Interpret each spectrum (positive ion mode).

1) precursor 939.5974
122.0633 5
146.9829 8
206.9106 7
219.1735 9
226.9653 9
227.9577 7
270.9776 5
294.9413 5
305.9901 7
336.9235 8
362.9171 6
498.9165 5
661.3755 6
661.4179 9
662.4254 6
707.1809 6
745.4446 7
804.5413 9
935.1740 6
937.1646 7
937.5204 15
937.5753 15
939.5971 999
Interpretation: Tentative composition C51H88O13P+. This scan alone may not settle the call. Retention time: 8.6 min.

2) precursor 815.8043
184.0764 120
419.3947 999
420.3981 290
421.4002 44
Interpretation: Tentative composition C50H104N4NaO2+. Another ion of the same compound would help confirm this. Confidence 0.76. Retention time: 8.7 min.
Annotated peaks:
- m/z 419.3947 C25H52N2NaO+

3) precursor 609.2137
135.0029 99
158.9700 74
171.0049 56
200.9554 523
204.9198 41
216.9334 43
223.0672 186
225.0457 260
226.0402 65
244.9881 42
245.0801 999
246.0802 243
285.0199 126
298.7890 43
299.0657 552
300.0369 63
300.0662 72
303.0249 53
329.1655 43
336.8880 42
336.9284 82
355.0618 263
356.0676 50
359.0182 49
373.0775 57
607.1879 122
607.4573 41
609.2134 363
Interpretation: Likely siloxane background ion. This scan alone may not settle the call. Confidence 0.93. Retention time: 8.7 min.

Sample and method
Source given for the study: animalia
Instrument: maXis
Preparation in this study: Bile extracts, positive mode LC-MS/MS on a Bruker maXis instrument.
Material: bile
Method: positive mode LC-MS/MS, maXis
Project: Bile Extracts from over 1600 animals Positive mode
